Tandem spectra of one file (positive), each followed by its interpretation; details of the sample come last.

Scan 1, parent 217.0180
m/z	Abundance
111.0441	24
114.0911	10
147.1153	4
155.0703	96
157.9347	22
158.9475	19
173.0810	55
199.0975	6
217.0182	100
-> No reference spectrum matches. Formula: undetermined. Fragments with one fitting formula: 111.0441 C6H7O2+. Eluted at 4630 s.

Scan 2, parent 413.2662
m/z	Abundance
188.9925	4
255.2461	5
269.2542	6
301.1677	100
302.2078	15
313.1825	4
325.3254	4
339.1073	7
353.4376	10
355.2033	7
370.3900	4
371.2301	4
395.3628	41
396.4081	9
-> Tentative composition C24H38NaO4+. A better scan would help confirm this. Eluted at 4636 s.

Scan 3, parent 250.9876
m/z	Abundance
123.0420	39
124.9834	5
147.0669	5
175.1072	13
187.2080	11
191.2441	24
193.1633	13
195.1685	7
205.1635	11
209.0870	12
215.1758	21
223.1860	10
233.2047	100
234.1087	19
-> Likely inorganic or metal-containing ion. A better scan would help confirm this. Confidence 0.78. Eluted at 4638 s.

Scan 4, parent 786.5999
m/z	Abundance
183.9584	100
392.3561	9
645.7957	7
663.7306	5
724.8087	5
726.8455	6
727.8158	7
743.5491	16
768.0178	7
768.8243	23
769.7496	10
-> Tentative composition C44H85NO8P+. Some main peaks are unassigned, so the spectrum may be mixed. Eluted at 4641 s.

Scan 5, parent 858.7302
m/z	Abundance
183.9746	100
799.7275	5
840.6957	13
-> Tentative composition C50H101NO7P+. Another ion of the same compound would help confirm this. Some main peaks are unassigned, so the spectrum may be mixed. Eluted at 4644 s.

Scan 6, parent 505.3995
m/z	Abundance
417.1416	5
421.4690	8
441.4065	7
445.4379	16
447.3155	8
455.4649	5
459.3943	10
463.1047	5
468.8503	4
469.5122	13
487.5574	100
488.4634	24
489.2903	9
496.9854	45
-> Tentative composition C30H53N2O4+. A better scan would help confirm this. Some main peaks are unassigned, so the spectrum may be mixed. Eluted at 4645 s.

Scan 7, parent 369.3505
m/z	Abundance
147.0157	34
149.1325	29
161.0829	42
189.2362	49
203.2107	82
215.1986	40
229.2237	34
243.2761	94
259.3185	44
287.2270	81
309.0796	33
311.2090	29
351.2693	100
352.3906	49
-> Tentative composition C27H45+. A better scan would help confirm this. Some main peaks are unassigned, so the spectrum may be mixed. Eluted at 4649 s.

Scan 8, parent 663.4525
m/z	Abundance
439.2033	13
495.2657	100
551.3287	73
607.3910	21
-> [M+H]+ of C42H63O4P; best candidate, uncertain: Tris(2,4-di-tert-butylphenyl)phosphate, CC(C)(C)c1ccc(OP(=O)(Oc2ccc(C(C)(C)C)cc2C(C)(C)C)Oc2ccc(C(C)(C)C)cc2C(C)(C)C)c(C(C)(C)C)c1. Confidence 0.54. Eluted at 4653 s.
Candidates for C42H63O4P [M+H]+, with the chance of each: 54% Tris(2,4-di-tert-butylphenyl)phosphate, CC(C)(C)c1ccc(OP(=O)(Oc2ccc(C(C)(C)C)cc2C(C)(C)C)Oc2ccc(C(C)(C)C)cc2C(C)(C)C)c(C(C)(C)C)c1 | 4% tris(3,5-ditert-butylphenyl) phosphate, CC(C)(C)c1cc(OP(=O)(Oc2cc(C(C)(C)C)cc(C(C)(C)C)c2)Oc2cc(C(C)(C)C)cc(C(C)(C)C)c2)cc(C(C)(C)C)c1 | 42% other
Peak assignments: 607.3910 C38H56O4P+ | 551.3287 C34H48O4P+ | 495.2657 C30H40O4P+ | 439.2033 C26H32O4P+

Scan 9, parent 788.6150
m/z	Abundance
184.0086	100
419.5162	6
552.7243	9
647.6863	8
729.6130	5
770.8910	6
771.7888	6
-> Tentative composition C44H87NO8P+. Eluted at 4656 s.

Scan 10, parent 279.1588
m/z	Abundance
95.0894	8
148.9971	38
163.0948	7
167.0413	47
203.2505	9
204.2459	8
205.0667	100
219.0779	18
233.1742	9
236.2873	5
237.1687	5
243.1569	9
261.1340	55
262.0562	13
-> Composition C16H23O4+; not identified further. A better scan would help confirm this. Some main peaks are unassigned, so the spectrum may be mixed. Eluted at 4660 s.

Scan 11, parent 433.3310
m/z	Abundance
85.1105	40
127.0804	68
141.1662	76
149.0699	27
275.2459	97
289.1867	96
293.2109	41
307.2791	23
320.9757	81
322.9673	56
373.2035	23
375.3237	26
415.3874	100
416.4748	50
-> Tentative composition C27H45O4+. Some main peaks are unassigned, so the spectrum may be mixed. Eluted at 4672 s.

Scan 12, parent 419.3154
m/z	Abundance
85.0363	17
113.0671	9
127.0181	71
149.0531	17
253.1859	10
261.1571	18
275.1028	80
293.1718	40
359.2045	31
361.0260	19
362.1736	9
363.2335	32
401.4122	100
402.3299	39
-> Tentative composition C26H43O4+. A better scan would help confirm this. Some main peaks are unassigned, so the spectrum may be mixed. Eluted at 4674 s.

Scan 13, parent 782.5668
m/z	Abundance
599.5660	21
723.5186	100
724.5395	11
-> Tentatively the lipid PC 36:4 (C44H80NO8P, [M+H]+). Confidence 0.66. Eluted at 4676 s.
Peak assignments: 724.5395 C42H77O7P+• | 723.5186 C41H74NO7P+•

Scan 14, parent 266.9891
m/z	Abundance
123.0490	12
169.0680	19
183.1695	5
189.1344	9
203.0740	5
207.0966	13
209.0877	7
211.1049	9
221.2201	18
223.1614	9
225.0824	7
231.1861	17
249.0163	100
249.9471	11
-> Likely inorganic or metal-containing ion. A better scan would help confirm this. Confidence 0.78. Eluted at 4678 s.

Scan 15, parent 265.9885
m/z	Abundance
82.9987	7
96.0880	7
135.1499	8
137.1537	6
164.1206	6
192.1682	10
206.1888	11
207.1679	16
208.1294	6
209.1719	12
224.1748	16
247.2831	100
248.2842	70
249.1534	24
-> Likely inorganic or metal-containing ion. A better scan would help confirm this. Confidence 0.78. Eluted at 4681 s.

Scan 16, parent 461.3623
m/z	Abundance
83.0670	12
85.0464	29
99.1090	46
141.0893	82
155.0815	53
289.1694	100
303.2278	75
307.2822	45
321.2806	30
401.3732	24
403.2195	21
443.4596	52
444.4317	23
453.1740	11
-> Tentative composition C29H49O4+. A better scan would help confirm this. Some main peaks are unassigned, so the spectrum may be mixed. Eluted at 4683 s.

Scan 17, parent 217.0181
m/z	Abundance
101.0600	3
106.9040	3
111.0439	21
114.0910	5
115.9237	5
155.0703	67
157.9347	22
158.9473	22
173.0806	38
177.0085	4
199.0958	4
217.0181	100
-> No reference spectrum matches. Formula: undetermined. Fragments with one fitting formula: 111.0439 C6H7O2+. Eluted at 4691 s.

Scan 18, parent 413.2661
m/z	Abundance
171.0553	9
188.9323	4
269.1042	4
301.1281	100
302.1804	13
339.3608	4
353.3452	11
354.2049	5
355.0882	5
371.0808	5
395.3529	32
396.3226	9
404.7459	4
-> Tentative composition C24H38NaO4+. A better scan would help confirm this. Eluted at 4696 s.

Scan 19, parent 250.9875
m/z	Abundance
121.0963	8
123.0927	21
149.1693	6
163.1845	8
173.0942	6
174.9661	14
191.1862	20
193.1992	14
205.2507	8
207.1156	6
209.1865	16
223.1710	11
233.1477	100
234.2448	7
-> Likely inorganic or metal-containing ion. A better scan would help confirm this. Confidence 0.78. Eluted at 4698 s.

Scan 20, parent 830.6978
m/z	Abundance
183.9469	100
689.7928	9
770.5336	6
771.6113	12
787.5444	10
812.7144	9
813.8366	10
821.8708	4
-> Tentative composition C48H97NO7P+. A better scan would help confirm this. Some main peaks are unassigned, so the spectrum may be mixed. Eluted at 4699 s.

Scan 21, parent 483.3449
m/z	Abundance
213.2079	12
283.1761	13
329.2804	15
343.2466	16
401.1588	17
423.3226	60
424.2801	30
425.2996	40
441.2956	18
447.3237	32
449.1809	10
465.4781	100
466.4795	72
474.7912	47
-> Tentative composition C29H48NaO4+. A better scan would help confirm this. Eluted at 4702 s.

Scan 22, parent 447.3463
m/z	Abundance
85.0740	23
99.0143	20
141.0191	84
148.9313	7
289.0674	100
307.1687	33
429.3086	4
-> Tentative composition C28H47O4+. A better scan would help confirm this. Some main peaks are unassigned, so the spectrum may be mixed. Eluted at 4704 s.

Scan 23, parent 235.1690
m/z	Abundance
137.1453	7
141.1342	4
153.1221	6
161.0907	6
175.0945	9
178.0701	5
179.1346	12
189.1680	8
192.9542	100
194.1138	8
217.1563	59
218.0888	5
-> Ion C15H23O2+, likely [M+H]+ of C15H22O2; structure open. Some main peaks are unassigned, so the spectrum may be mixed. Eluted at 4708 s.

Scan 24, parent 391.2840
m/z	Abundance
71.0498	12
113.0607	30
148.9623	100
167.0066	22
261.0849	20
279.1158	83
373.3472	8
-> Tentative composition C24H39O4+. A better scan would help confirm this. Some main peaks are unassigned, so the spectrum may be mixed. Eluted at 4713 s.

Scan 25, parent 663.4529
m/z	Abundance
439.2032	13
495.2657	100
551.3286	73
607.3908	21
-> [M+H]+ of C42H63O4P; best candidate, uncertain: Tris(2,4-di-tert-butylphenyl)phosphate, CC(C)(C)c1ccc(OP(=O)(Oc2ccc(C(C)(C)C)cc2C(C)(C)C)Oc2ccc(C(C)(C)C)cc2C(C)(C)C)c(C(C)(C)C)c1. Class: Organic phosphoric acids and derivatives. Confidence 0.54. Eluted at 4714 s.
Candidates for C42H63O4P [M+H]+, with the chance of each: 54% Tris(2,4-di-tert-butylphenyl)phosphate, CC(C)(C)c1ccc(OP(=O)(Oc2ccc(C(C)(C)C)cc2C(C)(C)C)Oc2ccc(C(C)(C)C)cc2C(C)(C)C)c(C(C)(C)C)c1 | 4% tris(3,5-ditert-butylphenyl) phosphate, CC(C)(C)c1cc(OP(=O)(Oc2cc(C(C)(C)C)cc(C(C)(C)C)c2)Oc2cc(C(C)(C)C)cc(C(C)(C)C)c2)cc(C(C)(C)C)c1 | 42% other
Peak assignments: 607.3908 C38H56O4P+ | 551.3286 C34H48O4P+ | 495.2657 C30H40O4P+ | 439.2032 C26H32O4P+

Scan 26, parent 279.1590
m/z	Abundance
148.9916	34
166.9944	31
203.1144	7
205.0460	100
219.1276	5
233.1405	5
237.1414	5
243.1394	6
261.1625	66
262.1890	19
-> Composition C16H23O4+; not identified further. A better scan would help confirm this. Some main peaks are unassigned, so the spectrum may be mixed. Eluted at 4721 s.

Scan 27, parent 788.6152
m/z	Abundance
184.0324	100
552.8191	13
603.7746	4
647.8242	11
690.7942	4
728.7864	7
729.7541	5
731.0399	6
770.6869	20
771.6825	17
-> Tentative composition C44H87NO8P+. Eluted at 4724 s.

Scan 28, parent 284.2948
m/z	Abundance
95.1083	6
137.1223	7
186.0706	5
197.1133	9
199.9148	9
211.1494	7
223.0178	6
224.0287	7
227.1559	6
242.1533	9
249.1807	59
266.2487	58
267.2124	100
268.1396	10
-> Tentative composition C18H38NO+. Some main peaks are unassigned, so the spectrum may be mixed. Eluted at 4728 s.

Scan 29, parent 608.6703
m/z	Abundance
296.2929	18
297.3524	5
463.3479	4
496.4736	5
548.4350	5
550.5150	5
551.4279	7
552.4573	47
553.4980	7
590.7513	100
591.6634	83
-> Tentative composition C41H86NO+. A better scan would help confirm this. Eluted at 4731 s.

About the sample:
Organism: Homo sapiens
Mass spectrometer: LTQ Orbitrap Velos
Sample: method: lipidomics, positive mode; time: 12 hours; material: Calu-3 2B4 cells; treatment: MERS-CoV delta35 mutant infection
Data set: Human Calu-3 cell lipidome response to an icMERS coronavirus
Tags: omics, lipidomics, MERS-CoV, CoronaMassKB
